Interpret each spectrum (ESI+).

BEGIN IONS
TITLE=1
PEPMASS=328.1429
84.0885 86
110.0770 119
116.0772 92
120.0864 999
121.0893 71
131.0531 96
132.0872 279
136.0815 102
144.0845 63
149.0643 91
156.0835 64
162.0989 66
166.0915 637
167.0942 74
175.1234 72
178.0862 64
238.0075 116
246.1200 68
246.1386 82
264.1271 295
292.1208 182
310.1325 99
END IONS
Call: Best ion formula, uncertain: C15H22NO7+. RT 51 s.

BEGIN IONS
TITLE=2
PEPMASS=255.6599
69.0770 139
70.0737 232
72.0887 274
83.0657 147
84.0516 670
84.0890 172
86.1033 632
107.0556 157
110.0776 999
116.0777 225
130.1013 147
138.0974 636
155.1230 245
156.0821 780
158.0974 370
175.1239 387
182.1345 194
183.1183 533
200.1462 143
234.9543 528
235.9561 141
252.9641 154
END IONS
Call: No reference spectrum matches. No formula scored well. RT 149 s.

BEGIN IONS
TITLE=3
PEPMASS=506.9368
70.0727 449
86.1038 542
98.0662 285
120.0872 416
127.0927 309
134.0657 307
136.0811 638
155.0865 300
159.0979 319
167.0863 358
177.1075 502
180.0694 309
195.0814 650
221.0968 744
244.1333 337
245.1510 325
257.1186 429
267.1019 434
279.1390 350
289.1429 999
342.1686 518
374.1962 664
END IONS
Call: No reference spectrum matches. No formula scored well. Small ions: 155.0865 C12H11+. RT 195 s.

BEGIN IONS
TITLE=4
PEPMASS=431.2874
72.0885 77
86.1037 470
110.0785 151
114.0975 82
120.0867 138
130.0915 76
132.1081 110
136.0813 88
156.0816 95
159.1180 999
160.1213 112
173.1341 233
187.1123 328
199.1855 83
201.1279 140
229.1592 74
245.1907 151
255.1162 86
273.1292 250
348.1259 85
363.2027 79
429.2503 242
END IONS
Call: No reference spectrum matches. No formula scored well. Small ions: 173.1341 C13H17+, 159.1180 C12H15+, 156.0816 C11H10N+. RT 218 s.

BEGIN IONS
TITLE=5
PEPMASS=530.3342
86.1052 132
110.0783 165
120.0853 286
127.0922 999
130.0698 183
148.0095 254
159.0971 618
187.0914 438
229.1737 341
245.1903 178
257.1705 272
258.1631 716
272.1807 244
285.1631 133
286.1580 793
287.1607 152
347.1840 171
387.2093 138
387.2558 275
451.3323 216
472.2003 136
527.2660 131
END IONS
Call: C28H44N5O5+; most likely C28H43N5O5 as [M+H]+. No structure assigned. RT 265 s.

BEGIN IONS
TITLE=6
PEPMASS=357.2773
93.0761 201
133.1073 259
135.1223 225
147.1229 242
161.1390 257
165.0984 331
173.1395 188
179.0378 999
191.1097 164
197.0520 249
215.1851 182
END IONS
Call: Best ion formula, uncertain: C24H37O2+. This scan alone may not settle the call. RT 399 s.

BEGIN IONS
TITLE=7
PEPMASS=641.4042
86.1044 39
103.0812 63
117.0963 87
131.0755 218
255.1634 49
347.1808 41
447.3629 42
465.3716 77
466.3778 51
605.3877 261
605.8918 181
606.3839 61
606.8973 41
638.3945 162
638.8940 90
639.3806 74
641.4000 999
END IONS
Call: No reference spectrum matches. No formula scored well. Losses from the precursor: 2 H2O to 605.3877, C6H8O6 to 465.3716. RT 466 s.

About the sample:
Organism or sample type: Mus musculus
MS platform: impact
Study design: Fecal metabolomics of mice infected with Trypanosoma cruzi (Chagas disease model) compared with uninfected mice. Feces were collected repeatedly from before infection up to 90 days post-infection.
Sample metadata: time: day 10 post-infection; health: Chagas disease (infected); treatment: Trypanosoma cruzi infection (CL+Luc); latitude and longitude as deposited: 32.84 N, 117.26 W; extract: 50% methanol; method: LC-MS C18 positive ESI, maXis Impact; infection phase: post; material: feces
Keywords: Chagas, fecal, Trypanosoma cruzi
